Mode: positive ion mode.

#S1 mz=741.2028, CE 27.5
123.0444 / 52 (C7H7O2+)
127.0393 / 100 (C6H7O3+)
135.0443 / 35 (C8H7O2+)
139.0391 / 66 (C7H7O3+)
163.0392 / 46 (C9H7O3+)
247.0606 / 34 (C13H11O5+)
271.0604 / 23 (C15H11O5+)
275.0552 / 23 (C14H11O6+)
289.0707 / 44 (C15H13O6+)
409.0917 / 24 (C22H17O8+)
Assignment: C36H37O17+; most likely C36H36O17 as [M+H]+. No structure assigned. Class: Flavonoids. Estimated probability 0.96.
Chance of each structure for C36H36O17 [M+H]+: 6% 7-O-Glucopyranosylcatechin-(4alpha->8)-catechin, OCC1OC(Oc2cc(O)c3c(c2)OC(c2ccc(O)c(O)c2)C(O)C3c2c(O)cc(O)c3c2OC(c2ccc(O)c(O)c2)C(O)C3)C(O)C(O)C1O | 5% OCC1OC(OC2C(c3ccc(O)c(O)c3)Oc3cc(O)cc(O)c3C2c2c(O)cc(O)c3c2OC(c2ccc(O)c(O)c2)C(O)C3)C(O)C(O)C1O | 89% none of these

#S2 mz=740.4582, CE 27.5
79.0550 / 44 (C6H7+)
81.0706 / 47 (C6H9+)
93.0706 / 55 (C7H9+)
95.0861 / 56 (C7H11+)
135.1171 / 52 (C10H15+)
163.1120 / 61 (C11H15O+)
227.1280 / 84 (C12H19O4+)
283.1542 / 100 (C15H23O5+)
335.2583 / 100 (C21H35O3+)
543.3684 / 90 (C33H51O6+)
Assignment: Ion formula probably C39H66NO12+. Estimated probability 0.64.

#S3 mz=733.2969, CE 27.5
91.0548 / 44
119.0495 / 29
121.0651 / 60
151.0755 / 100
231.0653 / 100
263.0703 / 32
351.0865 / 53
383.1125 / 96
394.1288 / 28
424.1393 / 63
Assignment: Low-mass fragments fit 121.0651 C8H9O+, 91.0548 C7H7+. Candidate ion formulas, none certain: C39H45N2O12+ (97% of fragment height).

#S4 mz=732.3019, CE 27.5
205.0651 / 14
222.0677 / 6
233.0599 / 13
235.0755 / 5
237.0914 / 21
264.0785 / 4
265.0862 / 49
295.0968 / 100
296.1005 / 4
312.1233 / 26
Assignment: Candidate ion formulas, none certain: C40H46NO12+ (92% of fragment height). If right, neutral C40H45NO12, [M+H]+. If C40H46NO12+: fragment formulas: 312.1233 C18H18NO4+, 295.0968 C18H15O4+, 265.0862 C17H13O3+, 237.0914 C16H13O2+, 235.0755 C16H11O2+, 233.0599 C16H9O2+, 205.0651 C15H9O+.

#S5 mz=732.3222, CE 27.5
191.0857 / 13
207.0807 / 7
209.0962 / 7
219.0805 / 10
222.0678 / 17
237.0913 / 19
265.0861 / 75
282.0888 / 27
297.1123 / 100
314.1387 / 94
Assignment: Candidate ion formulas, none certain: C37H50NO14+ (98% of fragment height).

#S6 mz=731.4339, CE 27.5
61.0293 / 6 (C2H5O2+)
67.0551 / 6 (C5H7+)
79.0549 / 5 (C6H7+)
81.0706 / 7 (C6H9+)
85.0291 / 5 (C4H5O2+)
93.0705 / 5 (C7H9+)
95.0862 / 5 (C7H11+)
453.2100 / 7 (C21H34NaO9+)
519.2929 / 5 (C27H44NaO8+)
731.4343 / 100 (C39H64NaO11+ (precursor))
Assignment: C39H64NaO11+; most likely C39H64O11 as [M+Na]+. No structure assigned. Estimated probability 0.81.

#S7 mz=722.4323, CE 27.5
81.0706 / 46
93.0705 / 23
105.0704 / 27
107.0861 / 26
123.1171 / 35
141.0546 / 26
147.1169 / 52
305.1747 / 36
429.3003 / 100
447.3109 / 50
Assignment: Low-mass fragments fit 147.1169 C11H15+, 141.0546 C7H9O3+, 123.1171 C9H15+, 107.0861 C8H11+, 105.0704 C8H9+, 93.0705 C7H9+.

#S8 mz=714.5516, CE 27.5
67.0551 / 11 (C5H7+)
79.0550 / 10 (C6H7+)
81.0706 / 9 (C6H9+)
91.0549 / 8 (C7H7+)
93.0705 / 8 (C7H9+)
94.0658 / 17 (C6H8N+)
95.0861 / 7 (C7H11+)
262.2531 / 100 (C18H32N+)
516.4780 / 26 (C34H62NO2+)
534.4880 / 15 (C34H64NO3+)
Assignment: A weak lead: HexCer 34:2;O3, C40H75NO9, [M+H]+. Estimated probability 0.61.

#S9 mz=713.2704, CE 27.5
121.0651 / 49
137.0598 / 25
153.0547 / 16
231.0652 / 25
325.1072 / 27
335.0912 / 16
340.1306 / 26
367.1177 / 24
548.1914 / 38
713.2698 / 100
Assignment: Low-mass fragments fit 153.0547 C8H9O3+, 121.0651 C8H9O+.

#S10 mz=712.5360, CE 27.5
67.0551 / 12 (C5H7+)
79.0548 / 11 (C6H7+)
81.0706 / 12 (C6H9+)
91.0548 / 18 (C7H7+)
94.0657 / 23 (C6H8N+)
105.0704 / 12 (C8H9+)
119.0858 / 12 (C9H11+)
260.2374 / 100 (C18H30N+)
514.4627 / 10 (C34H60NO2+)
532.4731 / 26 (C34H62NO3+)
Assignment: A weak lead: HexCer 34:3;O3, C40H73NO9, [M+H]+. Estimated probability 0.68.

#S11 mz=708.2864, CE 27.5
221.0597 / 12 (C15H9O2+)
238.0626 / 11 (C15H10O3+•)
249.0550 / 13 (C16H9O3+)
251.0705 / 36 (C16H11O3+)
253.0864 / 12 (C16H13O3+)
279.0653 / 10 (C17H11O4+)
281.0811 / 17 (C17H13O4+)
296.0680 / 31 (C17H12O5+•)
311.0916 / 100 (C18H15O5+)
328.1182 / 69 (C18H18NO5+)
Assignment: Ion formula probably C34H46NO15+. Estimated probability 0.57.

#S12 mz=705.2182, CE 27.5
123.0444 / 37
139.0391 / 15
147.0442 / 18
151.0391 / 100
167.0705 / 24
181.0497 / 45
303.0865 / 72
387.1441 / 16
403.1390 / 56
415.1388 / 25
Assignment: Candidate ion formulas, none certain: C37H37O14+ (97% of fragment height). If right, neutral C37H36O14, [M+H]+. If C37H37O14+: fragments: 415.1388 C22H23O8+, 403.1390 C21H23O8+, 387.1441 C21H23O7+, 303.0865 C16H15O6+, 181.0497 C9H9O4+, 167.0705 C9H11O3+, 151.0391 C8H7O3+, 147.0442 C9H7O2+, 139.0391 C7H7O3+, 123.0444 C7H7O2+.

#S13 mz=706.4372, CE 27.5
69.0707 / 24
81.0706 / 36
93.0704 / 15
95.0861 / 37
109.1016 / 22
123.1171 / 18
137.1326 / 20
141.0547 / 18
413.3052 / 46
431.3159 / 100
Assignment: Low-mass fragments fit 141.0547 C7H9O3+, 137.1326 C10H17+, 123.1171 C9H15+, 109.1016 C8H13+, 95.0861 C7H11+, 93.0704 C7H9+.

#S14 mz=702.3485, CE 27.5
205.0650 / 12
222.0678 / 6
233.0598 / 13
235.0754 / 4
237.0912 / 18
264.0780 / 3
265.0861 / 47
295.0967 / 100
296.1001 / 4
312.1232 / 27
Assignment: Candidate ion formulas, none certain: C37H52NO12+ (92% of fragment height). If C37H52NO12+: fragment formulas: 312.1232 C18H18NO4+, 295.0967 C18H15O4+, 265.0861 C17H13O3+, 237.0912 C16H13O2+, 233.0598 C16H9O2+, 205.0650 C15H9O+.

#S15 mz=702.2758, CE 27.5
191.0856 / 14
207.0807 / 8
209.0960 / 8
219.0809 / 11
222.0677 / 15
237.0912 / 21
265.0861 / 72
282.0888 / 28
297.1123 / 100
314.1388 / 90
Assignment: Candidate ion formulas, none certain: C35H44NO14+ (92% of fragment height).

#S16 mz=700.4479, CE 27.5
57.0708 / 36 (C4H9+)
71.0863 / 30 (C5H11+)
81.0706 / 16 (C6H9+)
85.0291 / 17 (C4H5O2+)
85.1019 / 17 (C6H13+)
91.0396 / 15 (C3H7O3+)
95.0861 / 26 (C7H11+)
267.2683 / 23 (C18H35O+)
341.3051 / 100 (C21H41O3+)
359.3156 / 28 (C21H43O4+)
Assignment: Ion formula probably C33H66NO14+.

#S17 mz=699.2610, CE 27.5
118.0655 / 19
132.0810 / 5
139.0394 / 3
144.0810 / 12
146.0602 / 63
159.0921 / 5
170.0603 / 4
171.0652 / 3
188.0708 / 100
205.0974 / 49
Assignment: Low-mass fragments fit 144.0810 C10H10N+, 118.0655 C8H8N+. Candidate ion formulas, none certain: C31H43N2O16+ (94% of fragment height).

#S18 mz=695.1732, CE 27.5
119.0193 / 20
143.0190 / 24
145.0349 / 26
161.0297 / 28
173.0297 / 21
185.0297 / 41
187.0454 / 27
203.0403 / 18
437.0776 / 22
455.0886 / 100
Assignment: Not annotated.

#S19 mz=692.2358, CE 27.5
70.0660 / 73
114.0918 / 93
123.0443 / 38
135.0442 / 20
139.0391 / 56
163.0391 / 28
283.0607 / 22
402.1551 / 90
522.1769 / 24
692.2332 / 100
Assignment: Low-mass fragments fit 139.0391 C7H7O3+, 123.0443 C7H7O2+, 114.0918 C6H12NO+.

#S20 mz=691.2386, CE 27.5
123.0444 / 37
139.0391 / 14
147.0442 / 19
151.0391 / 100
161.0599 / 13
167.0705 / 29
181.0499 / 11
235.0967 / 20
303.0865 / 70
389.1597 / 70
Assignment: Candidate ion formulas, none certain: C37H39O13+ (94% of fragment height). If right, neutral C37H38O13, [M+H]+. If C37H39O13+: fragments: 389.1597 C21H25O7+, 303.0865 C16H15O6+, 235.0967 C13H15O4+, 181.0499 C9H9O4+, 167.0705 C9H11O3+, 161.0599 C10H9O2+, 151.0391 C8H7O3+, 147.0442 C9H7O2+, 139.0391 C7H7O3+, 123.0444 C7H7O2+.

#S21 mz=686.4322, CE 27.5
57.0708 / 33 (C4H9+)
61.0293 / 12 (C2H5O2+)
71.0864 / 28 (C5H11+)
81.0706 / 15 (C6H9+)
85.0291 / 15 (C4H5O2+)
85.1019 / 18 (C6H13+)
95.0861 / 22 (C7H11+)
253.2529 / 20 (C17H33O+)
327.2894 / 100 (C20H39O3+)
345.2999 / 29 (C20H41O4+)
Assignment: Ion formula probably C32H64NO14+.

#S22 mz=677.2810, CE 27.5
85.0291 / 8 (C4H5O2+)
91.0548 / 8 (C7H7+)
123.0444 / 59 (C7H7O2+)
139.0392 / 100 (C7H7O3+)
147.0440 / 16 (C9H7O2+)
161.0596 / 12 (C10H9O2+)
165.0550 / 13 (C9H9O3+)
207.0650 / 8 (C11H11O4+)
207.1384 / 8 (C13H19O2+)
291.0866 / 45 (C15H15O6+)
Assignment: Ion formula probably C34H45O14+. Estimated probability 0.51.

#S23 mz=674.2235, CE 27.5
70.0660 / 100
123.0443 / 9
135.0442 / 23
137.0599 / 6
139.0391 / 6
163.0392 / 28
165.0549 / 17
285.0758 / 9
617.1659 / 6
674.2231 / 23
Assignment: Low-mass fragments fit 139.0391 C7H7O3+, 123.0443 C7H7O2+.

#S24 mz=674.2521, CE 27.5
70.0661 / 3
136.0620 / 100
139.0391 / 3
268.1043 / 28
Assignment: Low-mass fragments fit 136.0620 C5H6N5+. Candidate ion formulas, none certain: C27H40N5O15+ (87% of fragment height).

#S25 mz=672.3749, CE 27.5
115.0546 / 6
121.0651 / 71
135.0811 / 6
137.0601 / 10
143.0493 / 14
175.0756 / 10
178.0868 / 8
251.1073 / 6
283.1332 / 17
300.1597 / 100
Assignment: Candidate ion formulas, none certain: C37H54NO10+ (89% of fragment height). If C37H54NO10+: fragment formulas: 300.1597 C18H22NO3+, 283.1332 C18H19O3+, 251.1073 C17H15O2+, 178.0868 C10H12NO2+, 175.0756 C11H11O2+, 143.0493 C10H7O+, 137.0601 C8H9O2+, 135.0811 C9H11O+, 121.0651 C8H9O+, 115.0546 C9H7+.

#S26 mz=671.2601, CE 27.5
121.0652 / 47 (C8H9O+)
231.0655 / 49 (C13H11O4+)
248.0471 / 32
276.0421 / 24
309.0759 / 100 (C18H13O5+)
337.0709 / 45 (C19H13O6+)
369.0972 / 91 (C20H17O7+)
394.1292 / 15 (C22H20NO6+)
506.1815 / 35 (C28H28NO8+)
534.1763 / 65 (C29H28NO9+)
Assignment: [M+H]+ of C37H38N2O10; a weak lead is COc1cc(C2c3c(cc(OC)c(O)c3OC)C=C(C(=O)NCCc3ccc(O)cc3)C2C(=O)NCCc2ccc(O)cc2)cc(O)c1O or something close to it. Class: Aryltetralin lignans. Estimated probability 0.52.
Chance of each structure for C37H38N2O10 [M+H]+: 35% COc1cc(C2c3c(cc(OC)c(O)c3OC)C=C(C(=O)NCCc3ccc(O)cc3)C2C(=O)NCCc2ccc(O)cc2)cc(O)c1O | 65% none of these

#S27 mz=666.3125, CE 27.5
107.0496 / 10 (C7H7O+)
167.0705 / 100 (C9H11O3+)
181.0858 / 8 (C10H13O3+)
193.0863 / 11 (C11H13O3+)
223.0962 / 9 (C12H15O4+)
249.1127 / 12 (C14H17O4+)
361.1648 / 24 (C20H25O6+)
371.1487 / 11
385.1638 / 8
389.1576 / 15
Assignment: C33H48NO13+; most likely C33H44O13 as [M+NH4]+. No structure assigned. Estimated probability 0.79.

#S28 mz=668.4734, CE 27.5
81.0706 / 30 (C6H9+)
95.0861 / 55 (C7H11+)
105.0704 / 39 (C8H9+)
107.0860 / 29 (C8H11+)
119.0859 / 61 (C9H11+)
133.1014 / 64 (C10H13+)
135.1170 / 35 (C10H15+)
137.0962 / 44 (C9H13O+)
175.1484 / 100 (C13H19+)
193.1589 / 61 (C13H21O+)
Assignment: Ion formula probably C37H66NO9+. Estimated probability 0.63.

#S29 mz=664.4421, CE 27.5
81.0706 / 14 (C6H9+)
85.0291 / 27 (C4H5O2+)
91.0548 / 9 (C7H7+)
105.0703 / 18 (C8H9+)
119.0859 / 23 (C9H11+)
123.1171 / 27 (C9H15+)
145.1012 / 22 (C11H13+)
147.1170 / 33 (C11H15+)
189.1275 / 100 (C13H17O+)
207.1381 / 25 (C13H19O2+)
Assignment: C37H62NO9+; most likely C37H58O9 as [M+NH4]+. No structure assigned. Estimated probability 0.79.

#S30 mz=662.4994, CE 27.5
67.0551 / 100 (C5H7+)
79.0549 / 84 (C6H7+)
81.0706 / 99 (C6H9+)
87.0447 / 56 (C4H7O2+)
91.0549 / 72 (C7H7+)
93.0705 / 88 (C7H9+)
95.0861 / 68 (C7H11+)
105.0703 / 65 (C8H9+)
107.0860 / 54 (C8H11+)
335.2580 / 92 (C21H35O3+)
Assignment: Ion formula probably C39H68NO7+. Estimated probability 0.59.

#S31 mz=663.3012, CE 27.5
95.0862 / 60 (C7H11+)
105.0704 / 25 (C8H9+)
119.0860 / 40 (C9H11+)
123.0444 / 56 (C7H7O2+)
133.1015 / 49 (C10H13+)
137.0963 / 100 (C9H13O+)
139.0392 / 90 (C7H7O3+)
175.1485 / 78 (C13H19+)
193.1589 / 68 (C13H21O+)
291.0864 / 61 (C15H15O6+)
Assignment: Ion formula probably C34H47O13+. Estimated probability 0.59.

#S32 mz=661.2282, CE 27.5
123.0443 / 35 (C7H7O2+)
139.0390 / 16 (C7H7O3+)
145.0649 / 11 (C10H9O+)
147.0441 / 20 (C9H7O2+)
151.0391 / 100 (C8H7O3+)
165.0550 / 9 (C9H9O3+)
167.0706 / 9 (C9H11O3+)
181.0497 / 16 (C9H9O4+)
303.0864 / 78 (C16H15O6+)
359.1489 / 71 (C20H23O6+)
Assignment: Ion formula probably C36H37O12+. Estimated probability 0.72.

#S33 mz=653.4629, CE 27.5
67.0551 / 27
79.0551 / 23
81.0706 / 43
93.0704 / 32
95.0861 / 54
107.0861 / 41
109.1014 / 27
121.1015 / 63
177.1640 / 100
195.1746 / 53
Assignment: Candidate ion formulas, none certain: C37H65O9+ (72% of fragment height). If right, neutral C37H64O9, [M+H]+. If C37H65O9+: assigned ions: 195.1746 C13H23O+, 177.1640 C13H21+, 121.1015 C9H13+, 109.1014 C8H13+, 107.0861 C8H11+, 95.0861 C7H11+, 93.0704 C7H9+, 81.0706 C6H9+, 79.0551 C6H7+, 67.0551 C5H7+.

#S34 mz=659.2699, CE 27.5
123.0443 / 75 (C7H7O2+)
139.0391 / 100 (C7H7O3+)
147.0442 / 22 (C9H7O2+)
165.0550 / 20 (C9H9O3+)
189.1276 / 38 (C13H17O+)
203.0703 / 35 (C12H11O3+)
245.0811 / 24 (C14H13O4+)
291.0866 / 41 (C15H15O6+)
345.1699 / 17 (C20H25O5+)
479.2070 / 27 (C28H31O7+)
Assignment: C34H43O13+; most likely C34H42O13 as [M+H]+. No structure assigned. Estimated probability 0.87.

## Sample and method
Study organism: Laurus nobilis
Mass spectrometer: Q Exactive
Data set: Reference metabolome of Laurus nobilis, several tissues, redundant spectra removed
